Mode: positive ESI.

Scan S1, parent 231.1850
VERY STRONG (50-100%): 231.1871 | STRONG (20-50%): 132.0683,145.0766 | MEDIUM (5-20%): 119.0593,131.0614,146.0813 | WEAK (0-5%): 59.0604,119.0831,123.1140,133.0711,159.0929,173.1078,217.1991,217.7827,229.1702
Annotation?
Tentatively 2-octyl-1H-benzimidazole, CCCCCCCCc1nc2ccccc2[nH]1 (C15H22N2, [M+H]+). Estimated probability 0.65. RT = 4.7 min.
Peak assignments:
231.1871 = C15H23N2+ (precursor)
173.1078 = C11H13N2+ (loss of C4H10)
159.0929 = C10H11N2+ (loss of C5H12)
145.0766 = C9H9N2+ (loss of C6H14)
131.0614 = C8H7N2+
119.0593 = C7H7N2+
59.0604 = C2H7N2+
Candidates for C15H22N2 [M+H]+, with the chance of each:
2-octyl-1H-benzimidazole, CCCCCCCCc1nc2ccccc2[nH]1 (0.65)
not listed (0.35)

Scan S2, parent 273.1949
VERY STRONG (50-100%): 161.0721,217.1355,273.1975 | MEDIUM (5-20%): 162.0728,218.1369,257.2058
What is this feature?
Precursor loses C4H8 to 217.1355. Ranked ion formulas (unconfirmed): C17H25N2O+, score 0.33. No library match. RT = 4.7 min

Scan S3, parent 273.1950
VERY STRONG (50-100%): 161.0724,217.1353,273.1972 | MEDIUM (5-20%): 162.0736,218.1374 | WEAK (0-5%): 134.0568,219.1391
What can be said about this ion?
Precursor loses C4H8 to 217.1353. Ranked ion formulas (unconfirmed): C17H25N2O+, score 0.51. If right, neutral C17H24N2O, [M+H]+. Assuming C17H25N2O+: fragments: 217.1353 C13H17N2O+, 161.0724 C9H9N2O+. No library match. RT = 4.7 min

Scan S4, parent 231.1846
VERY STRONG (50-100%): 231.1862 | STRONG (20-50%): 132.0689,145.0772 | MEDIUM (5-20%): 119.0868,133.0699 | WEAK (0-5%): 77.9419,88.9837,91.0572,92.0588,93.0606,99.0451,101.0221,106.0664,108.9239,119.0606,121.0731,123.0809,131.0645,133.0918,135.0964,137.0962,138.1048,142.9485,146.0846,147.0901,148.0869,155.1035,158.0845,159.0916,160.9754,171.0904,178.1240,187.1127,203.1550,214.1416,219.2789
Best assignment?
Ion formula probably C15H23N2+. Estimated probability 0.60. RT = 4.7 min.
Peak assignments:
231.1862 = C15H23N2+ (precursor)
203.1550 = C13H19N2+ (loss of C2H4)
159.0916 = C10H11N2+ (loss of C5H12)
147.0901 = C9H11N2+ (loss of C6H12)
145.0772 = C9H9N2+ (loss of C6H14)
119.0868 = C9H11+
119.0606 = C7H7N2+
106.0664 = C7H8N+
Candidates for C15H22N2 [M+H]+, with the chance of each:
2-octyl-1H-benzimidazole, CCCCCCCCc1nc2ccccc2[nH]1 (0.38)
not listed (0.62)

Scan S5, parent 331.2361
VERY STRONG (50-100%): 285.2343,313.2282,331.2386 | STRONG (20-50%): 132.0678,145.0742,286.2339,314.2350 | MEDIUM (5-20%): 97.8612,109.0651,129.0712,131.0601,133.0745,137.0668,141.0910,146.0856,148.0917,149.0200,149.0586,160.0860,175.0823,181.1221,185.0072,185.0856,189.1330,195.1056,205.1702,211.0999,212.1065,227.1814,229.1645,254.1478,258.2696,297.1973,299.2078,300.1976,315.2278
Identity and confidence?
Ion formula probably C20H31N2O2+. Estimated probability 0.73. RT = 4.9 min.
Peak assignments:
331.2386 = C20H31N2O2+ (precursor)
313.2282 = C20H29N2O+ (loss of H2O)
300.1976 = C19H26NO2+ (loss of CH5N)
297.1973 = C19H25N2O+ (loss of CH6O)
285.2343 = C19H29N2+ (loss of CH2O2)
227.1814 = C17H23+
205.1702 = C13H21N2+
181.1221 = C11H17O2+
149.0586 = C9H9O2+
145.0742 = C9H9N2+
141.0910 = C8H13O2+
133.0745 = C8H9N2+
131.0601 = C8H7N2+
129.0712 = C10H9+
109.0651 = C7H9O+

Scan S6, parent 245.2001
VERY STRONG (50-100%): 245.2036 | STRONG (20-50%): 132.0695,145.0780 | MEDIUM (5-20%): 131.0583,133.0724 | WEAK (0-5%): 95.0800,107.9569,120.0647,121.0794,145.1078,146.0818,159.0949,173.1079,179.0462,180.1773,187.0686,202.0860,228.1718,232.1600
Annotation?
Ion formula probably C16H25N2+. A better scan would help confirm this. RT = 5.1 min

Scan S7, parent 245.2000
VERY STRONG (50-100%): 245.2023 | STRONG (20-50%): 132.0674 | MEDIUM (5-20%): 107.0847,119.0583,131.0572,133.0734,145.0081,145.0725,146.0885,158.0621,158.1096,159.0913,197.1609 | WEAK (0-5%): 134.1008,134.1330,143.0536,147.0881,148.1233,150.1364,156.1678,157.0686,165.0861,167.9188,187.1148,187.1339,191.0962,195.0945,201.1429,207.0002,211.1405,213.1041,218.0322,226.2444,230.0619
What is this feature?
C16H25N2+; most likely C16H24N2 as [M+H]+. No structure assigned. RT = 5.1 min

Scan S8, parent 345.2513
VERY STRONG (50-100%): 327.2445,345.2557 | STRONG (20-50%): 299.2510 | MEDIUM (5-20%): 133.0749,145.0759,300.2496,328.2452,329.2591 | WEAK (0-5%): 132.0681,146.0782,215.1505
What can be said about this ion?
Ion formula probably C21H33N2O2+. Estimated probability 0.62. RT = 5.2 min.
Peak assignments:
345.2557 = C21H33N2O2+ (precursor)
327.2445 = C21H31N2O+ (loss of H2O)
299.2510 = C20H31N2+ (loss of CH2O2)
145.0759 = C9H9N2+
133.0749 = C8H9N2+

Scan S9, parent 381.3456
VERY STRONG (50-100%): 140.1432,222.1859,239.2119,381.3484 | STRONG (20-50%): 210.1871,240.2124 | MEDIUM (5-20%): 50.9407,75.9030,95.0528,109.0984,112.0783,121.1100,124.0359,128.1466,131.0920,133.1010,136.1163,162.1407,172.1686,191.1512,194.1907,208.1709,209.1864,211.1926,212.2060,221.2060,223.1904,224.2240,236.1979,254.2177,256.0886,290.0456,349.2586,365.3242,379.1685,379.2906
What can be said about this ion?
By mass alone: 140.1432 C9H18N+. Ranked ion formulas (unconfirmed): C23H45N2O2+, score 0.40. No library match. RT = 5.2 min

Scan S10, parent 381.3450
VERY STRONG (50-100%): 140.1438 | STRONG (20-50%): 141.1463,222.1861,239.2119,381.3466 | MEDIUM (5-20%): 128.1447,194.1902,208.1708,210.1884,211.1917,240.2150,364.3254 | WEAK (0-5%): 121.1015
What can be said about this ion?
Ion formula probably C23H45N2O2+. Estimated probability 0.60. RT = 5.2 min.
Peak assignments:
381.3466 = C23H45N2O2+ (precursor)
364.3254 = C23H42NO2+ (loss of NH3)
239.2119 = C14H27N2O+
222.1861 = C14H24NO+
208.1708 = C13H22NO+
194.1902 = C13H24N+
140.1438 = C9H18N+
128.1447 = C8H18N+
121.1015 = C9H13+

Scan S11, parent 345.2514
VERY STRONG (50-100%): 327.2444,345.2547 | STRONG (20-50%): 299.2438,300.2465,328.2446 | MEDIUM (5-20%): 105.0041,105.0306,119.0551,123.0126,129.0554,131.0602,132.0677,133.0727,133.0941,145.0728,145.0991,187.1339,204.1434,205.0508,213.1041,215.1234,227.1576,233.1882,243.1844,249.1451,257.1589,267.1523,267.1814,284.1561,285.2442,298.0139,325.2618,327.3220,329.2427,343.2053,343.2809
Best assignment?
Ion formula probably C21H33N2O2+. RT = 5.2 min

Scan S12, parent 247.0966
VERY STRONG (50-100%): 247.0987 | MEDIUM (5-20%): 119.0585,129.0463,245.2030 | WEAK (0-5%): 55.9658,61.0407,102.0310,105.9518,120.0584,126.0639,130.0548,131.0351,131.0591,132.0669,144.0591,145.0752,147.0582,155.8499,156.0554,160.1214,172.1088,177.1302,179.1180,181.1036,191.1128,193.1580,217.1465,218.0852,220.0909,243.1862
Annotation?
Ion formula probably C15H11N4+. A better scan would help confirm this. RT = 5.2 min

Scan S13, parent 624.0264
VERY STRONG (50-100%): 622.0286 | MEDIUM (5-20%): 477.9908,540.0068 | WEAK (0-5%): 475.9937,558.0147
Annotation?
Likely inorganic or metal-containing ion. A better scan would help confirm this. Estimated probability 0.62. RT = 5.2 min

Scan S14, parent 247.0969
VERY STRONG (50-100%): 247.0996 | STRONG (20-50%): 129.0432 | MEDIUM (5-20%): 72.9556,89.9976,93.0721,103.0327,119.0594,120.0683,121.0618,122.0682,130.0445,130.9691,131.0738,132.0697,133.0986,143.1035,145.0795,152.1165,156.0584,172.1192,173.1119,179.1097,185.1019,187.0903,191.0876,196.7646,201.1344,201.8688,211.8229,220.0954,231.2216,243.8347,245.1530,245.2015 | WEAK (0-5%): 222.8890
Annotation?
Ion formula probably C15H11N4+. A better scan would help confirm this. RT = 5.2 min

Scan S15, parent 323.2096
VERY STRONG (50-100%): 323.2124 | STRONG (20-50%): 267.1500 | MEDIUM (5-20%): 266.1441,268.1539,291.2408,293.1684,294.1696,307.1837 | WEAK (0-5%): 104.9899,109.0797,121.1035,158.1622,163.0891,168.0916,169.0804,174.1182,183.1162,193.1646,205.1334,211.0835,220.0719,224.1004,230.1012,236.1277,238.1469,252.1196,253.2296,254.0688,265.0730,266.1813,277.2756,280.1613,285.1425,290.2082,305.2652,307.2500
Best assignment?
C21H27N2O+; most likely C21H26N2O as [M+H]+. No structure assigned. RT = 5.4 min

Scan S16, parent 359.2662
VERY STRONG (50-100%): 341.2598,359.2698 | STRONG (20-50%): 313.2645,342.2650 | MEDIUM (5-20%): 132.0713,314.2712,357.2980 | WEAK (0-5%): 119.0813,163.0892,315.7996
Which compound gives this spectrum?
Precursor loses H2O to 341.2598, CH2O2 to 313.2645. Ranked ion formulas (unconfirmed): C22H35N2O2+, score 0.47. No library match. RT = 5.4 min

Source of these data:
Acquired on: impact
Preparation in this study: Sea surface water extracted on C18 or carbon solid phase; aerosol collected as sea spray; injections of 5-20 uL; reversed-phase LC on Bruker maXis Impact QTOF.
Extract: carbon solid-phase filter
Method: injection 20 uL
Material: sea surface water
Data set: CAICE CARB C18 Aerosol Headspace Samples Maxis Impact LCMS Runs
Keywords: CAICE
Accession: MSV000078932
